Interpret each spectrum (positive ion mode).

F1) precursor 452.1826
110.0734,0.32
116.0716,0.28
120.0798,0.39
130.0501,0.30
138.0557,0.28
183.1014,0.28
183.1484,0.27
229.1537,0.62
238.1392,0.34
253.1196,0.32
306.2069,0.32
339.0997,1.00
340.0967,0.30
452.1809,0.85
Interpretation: Tentative composition C19H31N3NaO6S+. This ion alone may not settle the call. (p = 0.63). It comes off at 256 s.
Fragment ions: m/z 452.1809 C19H31N3NaO6S+ precursor | m/z 138.0557 C7H8NO2+ | m/z 130.0501 C5H8NO3+ | m/z 116.0716 C5H10NO2+

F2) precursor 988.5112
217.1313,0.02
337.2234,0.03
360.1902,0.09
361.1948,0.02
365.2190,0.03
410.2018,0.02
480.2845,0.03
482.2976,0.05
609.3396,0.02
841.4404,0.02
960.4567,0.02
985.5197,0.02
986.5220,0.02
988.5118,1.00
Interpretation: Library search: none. No confident formula. It comes off at 258 s.

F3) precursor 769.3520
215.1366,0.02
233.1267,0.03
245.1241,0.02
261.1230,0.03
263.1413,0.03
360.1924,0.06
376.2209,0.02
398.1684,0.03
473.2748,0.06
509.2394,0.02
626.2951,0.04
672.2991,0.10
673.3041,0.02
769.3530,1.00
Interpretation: Ion C39H50N6NaO9+, likely [M+Na]+ of C39H50N6O9; structure open. This ion alone may not settle the call. (p = 0.83). It comes off at 260 s.
Fragment ions: m/z 769.3530 C39H50N6NaO9+ precursor | m/z 215.1366 C8H20N2NaO3+

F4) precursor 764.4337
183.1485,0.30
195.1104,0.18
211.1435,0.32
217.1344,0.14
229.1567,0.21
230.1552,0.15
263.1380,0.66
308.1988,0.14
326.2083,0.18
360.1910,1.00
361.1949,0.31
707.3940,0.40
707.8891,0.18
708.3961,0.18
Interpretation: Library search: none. No confident formula. It comes off at 264 s.

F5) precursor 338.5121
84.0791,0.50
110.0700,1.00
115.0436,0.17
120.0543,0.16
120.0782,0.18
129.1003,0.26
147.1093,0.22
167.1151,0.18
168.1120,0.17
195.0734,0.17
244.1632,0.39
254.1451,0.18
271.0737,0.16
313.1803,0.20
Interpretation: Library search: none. No confident formula. Small ions: 84.0791 C5H10N+. It comes off at 268 s.

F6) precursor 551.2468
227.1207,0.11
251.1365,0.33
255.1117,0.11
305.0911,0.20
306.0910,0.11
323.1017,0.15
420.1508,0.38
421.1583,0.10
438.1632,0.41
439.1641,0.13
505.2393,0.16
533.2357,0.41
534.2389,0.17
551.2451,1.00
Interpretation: Ion C27H36N4NaO7+, likely [M+Na]+ of C27H36N4O7; structure open. A better scan would help confirm this. (p = 0.79). It comes off at 269 s.
Fragment ions: m/z 551.2451 C27H36N4NaO7+ precursor | m/z 533.2357 C27H34N4NaO6+ loss of H2O | m/z 505.2393 C26H34N4NaO5+ loss of CH2O2 | m/z 421.1583 C23H26NaO6+ | m/z 420.1508 C21H23N3NaO5+ | m/z 306.0910 C17H12N3O3+ | m/z 227.1207 C14H15N2O+

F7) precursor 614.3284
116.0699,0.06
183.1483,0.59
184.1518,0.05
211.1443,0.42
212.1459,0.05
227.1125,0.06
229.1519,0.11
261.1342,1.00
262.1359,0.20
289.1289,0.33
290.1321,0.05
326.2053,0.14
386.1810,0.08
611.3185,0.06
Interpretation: Tentative composition C30H44N7O7+. (p = 0.57). It comes off at 269 s.
Fragment ions: m/z 211.1443 C11H19N2O2+ | m/z 183.1483 C10H19N2O+

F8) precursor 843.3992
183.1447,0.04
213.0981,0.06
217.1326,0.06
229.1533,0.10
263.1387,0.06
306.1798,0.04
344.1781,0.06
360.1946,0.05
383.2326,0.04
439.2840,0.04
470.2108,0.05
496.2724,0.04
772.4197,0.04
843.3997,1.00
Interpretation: Tentative composition C41H56N8NaO10+. This ion alone may not settle the call. (p = 0.72). It comes off at 272 s.

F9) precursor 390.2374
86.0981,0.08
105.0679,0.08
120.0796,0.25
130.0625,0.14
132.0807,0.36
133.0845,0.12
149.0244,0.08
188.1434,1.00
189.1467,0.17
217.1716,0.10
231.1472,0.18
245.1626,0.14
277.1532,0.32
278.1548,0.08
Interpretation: Tentative composition C21H32N3O4+. (p = 0.78). It comes off at 274 s.
Fragment ions: m/z 277.1532 C15H21N2O3+ | m/z 217.1716 C14H21N2+ | m/z 188.1434 C13H18N+ | m/z 149.0244 C8H5O3+ | m/z 132.0807 C9H10N+ | m/z 120.0796 C8H10N+ | m/z 86.0981 C5H12N+

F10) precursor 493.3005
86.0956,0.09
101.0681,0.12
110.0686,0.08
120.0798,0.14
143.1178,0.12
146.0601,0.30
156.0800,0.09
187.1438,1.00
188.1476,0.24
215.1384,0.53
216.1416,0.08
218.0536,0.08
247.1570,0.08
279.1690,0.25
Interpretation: Ion C25H41N4O6+, likely [M+H]+ of C25H40N4O6; structure open. A better scan would help confirm this. (p = 0.91). It comes off at 274 s.
Fragment ions: m/z 215.1384 C10H19N2O3+ | m/z 187.1438 C9H19N2O2+ | m/z 156.0800 C11H10N+ | m/z 146.0601 C9H8NO+ | m/z 143.1178 C7H15N2O+ | m/z 120.0798 C8H10N+ | m/z 86.0956 C5H12N+

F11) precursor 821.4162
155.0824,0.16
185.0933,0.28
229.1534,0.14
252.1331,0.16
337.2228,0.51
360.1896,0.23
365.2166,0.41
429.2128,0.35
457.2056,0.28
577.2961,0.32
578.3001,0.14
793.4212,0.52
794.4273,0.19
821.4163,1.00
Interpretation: Ion C41H57N8O10+, likely [M+H]+ of C41H56N8O10; structure open. (p = 0.76). It comes off at 275 s.
Fragment ions: m/z 821.4163 C41H57N8O10+ precursor | m/z 793.4212 C40H57N8O9+ loss of CO | m/z 185.0933 C8H13N2O3+ | m/z 155.0824 C7H11N2O2+

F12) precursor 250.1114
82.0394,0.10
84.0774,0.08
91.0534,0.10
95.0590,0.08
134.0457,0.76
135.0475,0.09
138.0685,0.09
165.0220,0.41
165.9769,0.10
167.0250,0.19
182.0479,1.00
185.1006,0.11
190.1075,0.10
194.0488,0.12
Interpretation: Ion C11H16N5S+, likely [M+H]+ of C11H15N5S; structure open. Class: Imidazopyrimidines. (p = 0.81). It comes off at 277 s.
Ranked candidates for C11H15N5S [M+H]+: N-(3-methylbut-2-enyl)-2-methylsulfanyl-7H-purin-6-amine, CSc1nc(NCC=C(C)C)c2[nH]cnc2n1 (0.13) | something else (0.87)
Fragment ions: m/z 194.0488 C7H8N5S+ loss of C4H8 | m/z 190.1075 C9H12N5+ loss of C2H4S | m/z 182.0479 C6H8N5S+ loss of C5H8 | m/z 165.0220 C6H5N4S+ loss of C5H11N | m/z 134.0457 C5H4N5+ | m/z 95.0590 C5H7N2+ | m/z 91.0534 C7H7+ | m/z 82.0394 C3H4N3+

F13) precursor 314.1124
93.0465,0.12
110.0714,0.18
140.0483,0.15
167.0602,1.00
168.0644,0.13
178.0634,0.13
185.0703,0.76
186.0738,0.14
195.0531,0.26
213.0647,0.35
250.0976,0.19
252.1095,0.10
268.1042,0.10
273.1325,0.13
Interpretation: [M+H]+ of C16H15N3O4; best candidate, uncertain: CC(O)C(NC(=O)c1cc2c(cn1)[nH]c1ccccc12)C(=O)O. (p = 0.59). It comes off at 282 s.
Ranked candidates for C16H15N3O4 [M+H]+: CC(O)C(NC(=O)c1cc2c(cn1)[nH]c1ccccc12)C(=O)O (0.59) | something else (0.41)
Fragment ions: m/z 250.0976 C15H12N3O+ loss of CH2O2 + H2O | m/z 213.0647 C12H9N2O2+ | m/z 185.0703 C11H9N2O+ | m/z 167.0602 C11H7N2+ | m/z 140.0483 C10H6N+ | m/z 110.0714 C5H8N3+ | m/z 93.0465 C5H5N2+

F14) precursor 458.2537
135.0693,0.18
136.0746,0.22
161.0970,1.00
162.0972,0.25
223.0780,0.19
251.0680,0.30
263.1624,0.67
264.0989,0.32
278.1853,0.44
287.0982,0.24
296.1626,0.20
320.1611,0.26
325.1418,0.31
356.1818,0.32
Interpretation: Ion C26H36NO6+, likely [M+H]+ of C26H35NO6; structure open. A better scan would help confirm this. (p = 0.77). It comes off at 282 s.
Fragment ions: m/z 356.1818 C21H26NO4+ | m/z 325.1418 C20H21O4+ | m/z 296.1626 C19H22NO2+ | m/z 263.1624 C16H23O3+ | m/z 251.0680 C16H11O3+ | m/z 223.0780 C15H11O2+ | m/z 161.0970 C11H13O+ | m/z 136.0746 C8H10NO+

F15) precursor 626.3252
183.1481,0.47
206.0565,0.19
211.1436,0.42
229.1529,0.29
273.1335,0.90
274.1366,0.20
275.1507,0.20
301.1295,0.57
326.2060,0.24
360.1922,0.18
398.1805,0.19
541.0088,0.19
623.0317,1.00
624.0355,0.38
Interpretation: Ion C31H44N7O7+, likely [M+H]+ of C31H43N7O7; structure open. (p = 0.91). It comes off at 283 s.
Fragment ions: m/z 229.1529 C11H21N2O3+ | m/z 211.1436 C11H19N2O2+ | m/z 206.0565 C9H8N3O3+

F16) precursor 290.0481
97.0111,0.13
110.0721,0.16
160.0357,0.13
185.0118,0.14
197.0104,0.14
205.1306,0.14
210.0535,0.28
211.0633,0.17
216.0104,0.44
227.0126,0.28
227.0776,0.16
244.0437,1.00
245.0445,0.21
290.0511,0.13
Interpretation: Ion C14H12NO4S+, likely [M+H]+ of C14H11NO4S; structure open. A better scan would help confirm this. (p = 0.88). It comes off at 288 s.
Ranked candidates for C14H11NO4S [M+H]+: O=C1C2=C(SCCC(C(=O)O)N2)C(=O)c2ccccc21 (in silico) (0.16) | something else (0.84)
Fragment ions: m/z 290.0511 C14H12NO4S+ precursor | m/z 244.0437 C13H10NO2S+ loss of CH2O2 | m/z 216.0104 C11H6NO2S+ loss of C3H6O2 | m/z 210.0535 C13H8NO2+ loss of CH4O2S | m/z 97.0111 C5H5S+

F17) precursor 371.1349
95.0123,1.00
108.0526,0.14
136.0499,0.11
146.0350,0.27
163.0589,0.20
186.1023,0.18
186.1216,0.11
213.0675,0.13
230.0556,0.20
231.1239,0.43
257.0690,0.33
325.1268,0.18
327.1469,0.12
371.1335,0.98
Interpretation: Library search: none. No confident formula. Neutral losses: CO2 to 327.1469, CH2O2 to 325.1268. It comes off at 288 s.

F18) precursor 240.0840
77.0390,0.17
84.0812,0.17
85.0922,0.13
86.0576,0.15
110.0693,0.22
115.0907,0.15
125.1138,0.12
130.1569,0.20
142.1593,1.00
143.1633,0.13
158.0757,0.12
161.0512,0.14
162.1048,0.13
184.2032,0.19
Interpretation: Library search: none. No confident formula. Small ions: 84.0812 C5H10N+. It comes off at 291 s.

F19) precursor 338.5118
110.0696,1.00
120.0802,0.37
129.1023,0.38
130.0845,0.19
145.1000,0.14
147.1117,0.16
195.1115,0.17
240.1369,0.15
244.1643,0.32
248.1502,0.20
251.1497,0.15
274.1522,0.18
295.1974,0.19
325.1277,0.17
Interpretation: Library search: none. No confident formula. It comes off at 298 s.

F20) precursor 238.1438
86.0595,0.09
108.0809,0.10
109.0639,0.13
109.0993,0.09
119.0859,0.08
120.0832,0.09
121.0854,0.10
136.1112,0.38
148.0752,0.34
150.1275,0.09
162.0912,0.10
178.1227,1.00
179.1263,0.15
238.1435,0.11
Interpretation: Ion C13H20NO3+, likely [M+H]+ of C13H19NO3; structure open. A better scan would help confirm this. (p = 0.88). It comes off at 304 s.
Fragment ions: m/z 238.1435 C13H20NO3+ precursor | m/z 178.1227 C11H16NO+ loss of C2H4O2 | m/z 162.0912 C10H12NO+ loss of C3H8O2 | m/z 150.1275 C10H16N+ loss of C3H4O3 | m/z 148.0752 C9H10NO+ loss of C4H10O2 | m/z 136.1112 C9H14N+ | m/z 121.0854 C5H13O3+ | m/z 119.0859 C9H11+ | m/z 109.0639 C7H9O+ | m/z 108.0809 C7H10N+ | m/z 86.0595 C4H8NO+

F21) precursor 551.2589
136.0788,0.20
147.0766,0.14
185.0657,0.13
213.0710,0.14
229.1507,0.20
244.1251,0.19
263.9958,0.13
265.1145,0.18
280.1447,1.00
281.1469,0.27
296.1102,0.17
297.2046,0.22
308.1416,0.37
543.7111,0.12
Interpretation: Ion C28H35N6O6+, likely [M+H]+ of C28H34N6O6; structure open. Class: Carboxylic acids and derivatives. A better scan would help confirm this. (p = 0.87). It comes off at 313 s.
Fragment ions: m/z 280.1447 C17H18N3O+ | m/z 265.1145 C8H17N4O6+ | m/z 244.1251 C5H18N5O6+ | m/z 185.0657 C6H9N4O3+ | m/z 147.0766 C5H11N2O3+

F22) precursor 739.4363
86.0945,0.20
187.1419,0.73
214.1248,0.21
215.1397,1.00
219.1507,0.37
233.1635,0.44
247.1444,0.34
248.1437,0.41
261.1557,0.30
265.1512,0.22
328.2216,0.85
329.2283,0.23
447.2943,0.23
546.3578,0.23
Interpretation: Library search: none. No confident formula. It comes off at 314 s.

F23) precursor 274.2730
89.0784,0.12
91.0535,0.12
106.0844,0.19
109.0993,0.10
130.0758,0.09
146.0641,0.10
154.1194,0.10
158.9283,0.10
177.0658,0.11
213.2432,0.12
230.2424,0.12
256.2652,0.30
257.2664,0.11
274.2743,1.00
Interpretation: Tentative composition C16H36NO2+. It comes off at 316 s.

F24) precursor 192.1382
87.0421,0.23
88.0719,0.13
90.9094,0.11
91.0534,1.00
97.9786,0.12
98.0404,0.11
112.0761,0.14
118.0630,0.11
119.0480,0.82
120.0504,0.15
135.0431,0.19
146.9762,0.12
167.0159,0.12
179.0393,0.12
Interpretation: Tentatively DEET, CCN(CC)C(=O)c1cccc(C)c1 or a related isomer (C12H17NO, [M+H]+). Some main peaks are unassigned, so the spectrum may be mixed. It comes off at 319 s.

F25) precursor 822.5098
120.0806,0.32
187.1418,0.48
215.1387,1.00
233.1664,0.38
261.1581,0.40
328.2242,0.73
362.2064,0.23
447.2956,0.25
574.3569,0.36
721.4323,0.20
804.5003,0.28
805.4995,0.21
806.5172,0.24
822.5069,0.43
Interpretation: Ion C44H68N7O8+, likely [M+H]+ of C44H67N7O8; structure open. Class: Carboxylic acids and derivatives. A better scan would help confirm this. (p = 0.87). It comes off at 322 s.
Fragment ions: m/z 822.5069 C44H68N7O8+ precursor | m/z 804.5003 C44H66N7O7+ loss of H2O | m/z 721.4323 C39H57N6O7+ | m/z 233.1664 C14H21N2O+ | m/z 215.1387 C10H19N2O3+ | m/z 120.0806 C8H10N+

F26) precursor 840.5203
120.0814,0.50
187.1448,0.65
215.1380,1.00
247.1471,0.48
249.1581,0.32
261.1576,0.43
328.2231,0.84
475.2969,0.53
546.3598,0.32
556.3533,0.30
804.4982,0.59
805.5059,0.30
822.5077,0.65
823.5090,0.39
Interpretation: Ion C44H70N7O9+, likely [M+H]+ of C44H69N7O9; structure open. Class: Carboxylic acids and derivatives. (p = 0.80). It comes off at 326 s.
Fragment ions: m/z 822.5077 C44H68N7O8+ loss of H2O | m/z 804.4982 C44H66N7O7+ loss of 2 H2O | m/z 215.1380 C10H19N2O3+ | m/z 187.1448 C9H19N2O2+ | m/z 120.0814 C8H10N+

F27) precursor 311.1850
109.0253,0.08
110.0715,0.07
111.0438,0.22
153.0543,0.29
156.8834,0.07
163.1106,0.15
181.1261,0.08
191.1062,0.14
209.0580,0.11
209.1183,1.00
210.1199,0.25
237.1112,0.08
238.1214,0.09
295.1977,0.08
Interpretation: Ion C17H27O5+, likely [M+H]+ of C17H26O5; structure open. A better scan would help confirm this. (p = 0.84). It comes off at 337 s.
Fragment ions: m/z 237.1112 C13H17O4+ loss of C4H10O | m/z 209.1183 C12H17O3+ | m/z 191.1062 C12H15O2+ | m/z 163.1106 C11H15O+ | m/z 153.0543 C8H9O3+ | m/z 111.0438 C6H7O2+

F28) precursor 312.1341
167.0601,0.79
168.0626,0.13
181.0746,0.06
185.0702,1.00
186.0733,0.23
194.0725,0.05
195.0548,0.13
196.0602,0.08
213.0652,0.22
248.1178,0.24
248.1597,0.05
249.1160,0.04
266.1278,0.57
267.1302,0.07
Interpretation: [M+H]+ of C17H17N3O3; best candidate, uncertain: CC(C)C(NC(=O)c1cc2c(cn1)[nH]c1ccccc12)C(=O)O. (p = 0.57). It comes off at 343 s.
Ranked candidates for C17H17N3O3 [M+H]+: CC(C)C(NC(=O)c1cc2c(cn1)[nH]c1ccccc12)C(=O)O (0.57) | CC(C)C(NC(=O)c1nccc2c1[nH]c1ccccc12)C(=O)O (in silico) (0.05) | something else (0.38)
Fragment ions: m/z 266.1278 C16H16N3O+ loss of CH2O2 | m/z 248.1178 C16H14N3+ loss of CH2O2 + H2O | m/z 213.0652 C12H9N2O2+ loss of C5H9NO | m/z 195.0548 C12H7N2O+ | m/z 194.0725 C12H8N3+ | m/z 185.0702 C11H9N2O+ | m/z 181.0746 C12H9N2+ | m/z 167.0601 C11H7N2+

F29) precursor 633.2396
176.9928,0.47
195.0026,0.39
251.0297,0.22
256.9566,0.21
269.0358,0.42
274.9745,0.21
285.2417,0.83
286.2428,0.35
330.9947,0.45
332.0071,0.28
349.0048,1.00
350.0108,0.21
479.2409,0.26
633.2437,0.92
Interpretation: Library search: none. No confident formula. It comes off at 346 s.

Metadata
Source given for the study: environmental samples
Instrument: maXis
Preparation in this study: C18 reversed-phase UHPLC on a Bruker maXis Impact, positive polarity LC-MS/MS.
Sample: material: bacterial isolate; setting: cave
Dataset: Cave Bacteria Metabolic Profiling
Keywords: Cave Bacteria
